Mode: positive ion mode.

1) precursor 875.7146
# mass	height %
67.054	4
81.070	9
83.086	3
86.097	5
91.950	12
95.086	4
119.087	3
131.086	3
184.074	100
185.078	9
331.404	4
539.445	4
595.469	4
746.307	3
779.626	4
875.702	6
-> Small ions: 86.097 C5H12N+, 81.070 C6H9+. The spectrum may be mixed. Observed at 15.9 min. CE 27.5.

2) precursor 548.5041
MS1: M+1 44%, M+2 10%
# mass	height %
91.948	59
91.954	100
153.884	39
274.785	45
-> Reads as inorganic or metal-containing ion. (p = 0.65). Observed at 16.0 min. CE 27.5.

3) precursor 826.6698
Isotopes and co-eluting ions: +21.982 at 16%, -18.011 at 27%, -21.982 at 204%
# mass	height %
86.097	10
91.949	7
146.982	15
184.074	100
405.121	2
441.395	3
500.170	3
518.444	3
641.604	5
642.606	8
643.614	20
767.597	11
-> Ion C48H93NO7P+, likely [M+H]+ of C48H92NO7P; structure open. This scan alone may not settle the call. (p = 0.76). Observed at 16.0 min. CE 27.5.
Peaks:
86.097 C5H12N+
184.074 C5H15NO4P+
767.597 C45H84O7P+ loss of C3H9N

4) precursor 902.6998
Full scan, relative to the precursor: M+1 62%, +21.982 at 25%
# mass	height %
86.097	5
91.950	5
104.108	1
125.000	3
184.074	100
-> Likely the lipid PC O-46:7 (C54H96NO7P, [M+H]+). (p = 0.82). Observed at 16.0 min. CE 27.5.
Peaks:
86.097 C5H12N+
184.074 C5H15NO4P+

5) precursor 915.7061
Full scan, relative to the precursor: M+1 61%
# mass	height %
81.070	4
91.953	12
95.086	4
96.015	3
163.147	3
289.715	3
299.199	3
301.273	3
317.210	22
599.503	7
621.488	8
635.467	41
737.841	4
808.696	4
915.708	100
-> Small ions: 95.086 C7H11+, 81.070 C6H9+. Observed at 16.3 min. CE 27.5.

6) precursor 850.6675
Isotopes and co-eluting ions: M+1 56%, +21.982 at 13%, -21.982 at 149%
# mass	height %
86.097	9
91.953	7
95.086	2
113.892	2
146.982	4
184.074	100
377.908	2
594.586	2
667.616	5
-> Ion formula probably C48H94NNaO7P+. This ion alone may not settle the call. (p = 0.81). Observed at 16.3 min. CE 27.5.
Peaks:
86.097 C5H12N+

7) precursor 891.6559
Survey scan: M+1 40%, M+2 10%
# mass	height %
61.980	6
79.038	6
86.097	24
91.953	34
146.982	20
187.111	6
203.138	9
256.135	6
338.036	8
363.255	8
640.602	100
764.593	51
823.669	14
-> Small ions: 86.097 C5H12N+, 79.038 C2H7O3+. Commonly read as 86.097 (leucine or isoleucine immonium), though other structures fit. Observed at 16.3 min. CE 27.5.

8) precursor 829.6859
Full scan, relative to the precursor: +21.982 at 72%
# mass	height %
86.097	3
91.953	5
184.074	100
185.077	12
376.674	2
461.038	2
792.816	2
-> Likely the lipid PC O-40:2 (C48H94NO7P, [M+H]+). What was isolated is the M+1 isotope of that ion. (p = 0.79). Observed at 16.4 min. CE 27.5.

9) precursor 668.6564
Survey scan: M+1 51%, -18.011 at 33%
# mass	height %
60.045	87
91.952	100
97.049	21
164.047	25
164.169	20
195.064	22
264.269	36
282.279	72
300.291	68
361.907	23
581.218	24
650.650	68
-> Ion formula C42H86NO4+; adduct and structure open. Likely class: Sphingolipids. (p = 1.00). Observed at 16.4 min. CE 27.5.
Peaks:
60.045 C2H6NO+
264.269 C18H34N+
282.279 C18H36NO+
300.291 C18H38NO2+
650.650 C42H84NO3+ loss of H2O

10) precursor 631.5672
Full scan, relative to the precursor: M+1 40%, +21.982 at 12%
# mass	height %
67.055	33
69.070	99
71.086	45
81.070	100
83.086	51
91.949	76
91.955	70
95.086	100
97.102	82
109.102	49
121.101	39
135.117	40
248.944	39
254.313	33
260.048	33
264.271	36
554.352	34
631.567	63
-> Ion formula probably C41H75O4+. Observed at 16.4 min. CE 27.5.
Peaks:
67.055 C5H7+
69.070 C5H9+
71.086 C5H11+
81.070 C6H9+
83.086 C6H11+
95.086 C7H11+
97.102 C7H13+
109.102 C8H13+
121.101 C9H13+
135.117 C10H15+
631.567 C41H75O4+ (precursor)

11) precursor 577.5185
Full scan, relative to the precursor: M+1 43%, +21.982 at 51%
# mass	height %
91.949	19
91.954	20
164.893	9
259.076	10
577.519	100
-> Reads as inorganic or metal-containing ion. (p = 0.65). Observed at 16.4 min. CE 27.5.

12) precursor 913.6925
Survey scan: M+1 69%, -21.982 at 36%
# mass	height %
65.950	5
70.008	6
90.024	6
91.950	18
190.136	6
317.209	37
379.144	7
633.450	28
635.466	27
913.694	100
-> Ion formula probably C57H94NaO7+. Observed at 16.5 min. CE 27.5.
Peaks:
190.136 C13H18O+•
317.209 C18H30NaO3+
913.694 C57H94NaO7+ (precursor)

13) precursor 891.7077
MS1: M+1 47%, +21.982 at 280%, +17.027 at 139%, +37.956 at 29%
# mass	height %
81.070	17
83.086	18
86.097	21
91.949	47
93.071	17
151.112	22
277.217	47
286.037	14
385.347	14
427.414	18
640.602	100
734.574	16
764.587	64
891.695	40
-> Small ions: 93.071 C7H9+, 86.097 C5H12N+, 83.086 C6H11+, 81.070 C6H9+. Commonly read as 86.097 (leucine or isoleucine immonium), though other structures fit. Observed at 16.5 min. CE 27.5.

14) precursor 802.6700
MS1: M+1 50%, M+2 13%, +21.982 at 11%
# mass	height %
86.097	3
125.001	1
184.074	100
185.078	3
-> Likely the lipid PC O-38:1 (C46H92NO7P, [M+H]+). This scan alone may not settle the call. (p = 0.83). Observed at 16.5 min. CE 27.5.
Peaks:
184.074 C5H15NO4P+

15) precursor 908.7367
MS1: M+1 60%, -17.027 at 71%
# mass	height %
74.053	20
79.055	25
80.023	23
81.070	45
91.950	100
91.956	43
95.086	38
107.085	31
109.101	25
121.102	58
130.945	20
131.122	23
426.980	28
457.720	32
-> Ion formula probably C57H98NO7+. This ion alone may not settle the call. Much of the strong signal is not assigned to this ion. Observed at 16.5 min. CE 27.5.

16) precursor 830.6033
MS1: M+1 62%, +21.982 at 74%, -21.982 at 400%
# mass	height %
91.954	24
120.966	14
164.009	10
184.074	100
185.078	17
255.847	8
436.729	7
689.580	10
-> Ion formula probably C47H86NNaO7P+. This ion alone may not settle the call. (p = 0.88). Observed at 16.5 min. CE 27.5.
Peaks:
164.009 C2H8NNaO4P+

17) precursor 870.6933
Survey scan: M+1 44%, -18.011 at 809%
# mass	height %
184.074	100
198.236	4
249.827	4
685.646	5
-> Ion C50H97NO8P+, likely [M+H]+ of C50H96NO8P; structure open. (p = 0.86). Observed at 16.6 min. CE 27.5.
Peaks:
184.074 C5H15NO4P+

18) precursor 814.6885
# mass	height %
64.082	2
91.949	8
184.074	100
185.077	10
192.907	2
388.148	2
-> Likely the lipid SM 42:2;O2 (C47H93N2O6P, [M+H]+). What was isolated is the M+1 isotope of that ion. (p = 0.85). Observed at 16.6 min. CE 27.5.

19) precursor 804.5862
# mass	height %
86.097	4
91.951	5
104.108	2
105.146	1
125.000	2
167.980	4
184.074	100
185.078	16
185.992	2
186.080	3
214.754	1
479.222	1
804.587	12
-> Ion formula C47H83NO7P+; adduct and structure open. This scan alone may not settle the call. (p = 0.96) The spectrum may be mixed. Observed at 16.6 min. CE 27.5.
Peaks:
86.097 C5H12N+
184.074 C5H15NO4P+
804.587 C47H83NO7P+ (precursor)

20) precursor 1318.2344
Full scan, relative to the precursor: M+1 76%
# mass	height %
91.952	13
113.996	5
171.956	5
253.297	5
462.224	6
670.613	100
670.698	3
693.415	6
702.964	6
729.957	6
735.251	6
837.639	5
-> Ion formula C84H162N2NaO6+; adduct and structure open. This ion alone may not settle the call. Much of the strong signal is not assigned to this ion. Observed at 16.7 min. CE 27.5.

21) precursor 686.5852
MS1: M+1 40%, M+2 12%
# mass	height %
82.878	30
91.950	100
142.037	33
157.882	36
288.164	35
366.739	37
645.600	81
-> Ion formula C42H81KNO3+; adduct and structure open. This ion alone may not settle the call. Much of the strong signal is not assigned to this ion. Observed at 16.7 min. CE 27.5.

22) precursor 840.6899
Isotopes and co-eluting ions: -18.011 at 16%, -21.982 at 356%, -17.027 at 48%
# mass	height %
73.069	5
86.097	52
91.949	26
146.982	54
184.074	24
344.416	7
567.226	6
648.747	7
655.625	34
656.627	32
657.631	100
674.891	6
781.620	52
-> Mass differences fit C3H9N to 781.620. Small ions: 86.097 C5H12N+. Observed at 16.7 min. CE 27.5.

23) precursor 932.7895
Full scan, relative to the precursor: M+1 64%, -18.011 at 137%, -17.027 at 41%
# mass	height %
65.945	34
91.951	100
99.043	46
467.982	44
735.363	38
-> Ion formula probably C57H106NO8+. This ion alone may not settle the call. Much of the strong signal is not assigned to this ion. Observed at 16.8 min. CE 27.5.

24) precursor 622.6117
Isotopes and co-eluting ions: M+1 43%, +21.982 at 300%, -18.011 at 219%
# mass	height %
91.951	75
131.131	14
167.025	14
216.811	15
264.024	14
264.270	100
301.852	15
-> Likely the lipid Cer 40:1;O2 (C40H79NO3, [M+H]+). Much of the strong signal is not assigned to this ion. Observed at 16.8 min. CE 27.5.

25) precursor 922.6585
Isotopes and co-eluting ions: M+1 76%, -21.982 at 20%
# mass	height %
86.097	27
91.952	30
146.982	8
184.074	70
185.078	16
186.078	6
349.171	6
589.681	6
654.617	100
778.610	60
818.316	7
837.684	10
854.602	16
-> Mass differences fit C5H8 to 854.602. Small ions: 86.097 C5H12N+. Observed at 16.8 min. CE 27.5.

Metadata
Sample origin: Mus musculus
Instrument: Thermo Q Exactive Orbitrap
Medium: control diet
Treatment: dimethyl fumarate
Material: blood plasma
This injection: chromatography: Reversed phase; Thermo Acclaim C30 (150 x 2.1mm,3um)
Dataset: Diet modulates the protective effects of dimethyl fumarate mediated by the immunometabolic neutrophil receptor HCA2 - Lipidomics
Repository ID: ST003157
